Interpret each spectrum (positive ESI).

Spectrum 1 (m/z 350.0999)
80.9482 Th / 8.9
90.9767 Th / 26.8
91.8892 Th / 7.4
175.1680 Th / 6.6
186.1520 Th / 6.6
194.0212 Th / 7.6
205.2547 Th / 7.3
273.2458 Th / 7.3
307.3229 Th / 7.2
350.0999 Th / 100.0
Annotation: Ion formula C18H17NNaO5+; adduct and structure open. Another ion of the same compound would help confirm this. Retention time: 3.9 min.

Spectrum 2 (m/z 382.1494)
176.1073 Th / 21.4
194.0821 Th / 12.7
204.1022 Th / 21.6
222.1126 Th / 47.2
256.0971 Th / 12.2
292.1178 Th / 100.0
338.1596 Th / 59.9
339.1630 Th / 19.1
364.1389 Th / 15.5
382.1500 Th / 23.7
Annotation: C18H24NO8+; most likely C18H23NO8 as [M+H]+. No structure assigned. Confidence 0.84. Retention time: 2.9 min.
Assigned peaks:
- 382.1500 C18H24NO8+ precursor
- 364.1389 C18H22NO7+ (loss of H2O)
- 338.1596 C17H24NO6+ (loss of CO2)
- 292.1178 C15H18NO5+ (loss of C3H6O3)
- 256.0971 C15H14NO3+
- 222.1126 C12H16NO3+
- 204.1022 C12H14NO2+
- 194.0821 C10H12NO3+
- 176.1073 C11H14NO+

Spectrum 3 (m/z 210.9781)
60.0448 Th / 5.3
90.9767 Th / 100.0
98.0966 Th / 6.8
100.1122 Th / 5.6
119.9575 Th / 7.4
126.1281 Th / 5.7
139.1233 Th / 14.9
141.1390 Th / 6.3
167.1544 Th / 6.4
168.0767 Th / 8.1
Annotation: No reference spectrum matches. No confident formula. Retention time: 8.3 min.

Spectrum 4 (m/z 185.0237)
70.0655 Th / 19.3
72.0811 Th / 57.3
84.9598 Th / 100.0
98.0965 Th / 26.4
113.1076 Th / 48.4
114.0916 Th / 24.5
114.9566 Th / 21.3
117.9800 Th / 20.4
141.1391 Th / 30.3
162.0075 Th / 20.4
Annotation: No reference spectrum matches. No confident formula. Retention time: 3.8 min.

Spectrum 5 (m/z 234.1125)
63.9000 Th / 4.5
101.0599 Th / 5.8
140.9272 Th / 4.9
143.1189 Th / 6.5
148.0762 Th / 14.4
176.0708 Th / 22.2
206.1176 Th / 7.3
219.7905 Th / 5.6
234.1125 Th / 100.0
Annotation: Ion formula probably C13H16NO3+. Confidence 0.86. Retention time: 2.4 min.
Candidates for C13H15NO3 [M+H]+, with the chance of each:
- O=CN1CCc2c(cccc2OCC2CO2)C1 0.14
- 2-methyl-6-(3-oxobutyl)-4H-1,4-benzoxazin-3-one, CC(=O)CCc1ccc2c(c1)NC(=O)C(C)O2 0.08
- 2-methyl-7-(3-oxobutyl)-4H-1,4-benzoxazin-3-one, CC(=O)CCc1ccc2c(c1)OC(C)C(=O)N2 0.06
- Colletotrin A, CC1(C)OCCC2(O)Oc3ccccc3N=C12 0.04
- none of these 0.68
Assigned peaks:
- 234.1125 C13H16NO3+ precursor
- 206.1176 C12H16NO2+ (loss of CO)
- 176.0708 C10H10NO2+ (loss of C3H6O)
- 148.0762 C9H10NO+ (loss of C4H6O2)
- 101.0599 C5H9O2+

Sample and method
Organism or sample type: Mus musculus
Instrument: Q Exactive
Material: feces
Study: Mono-Colonized GF Reporter Mice
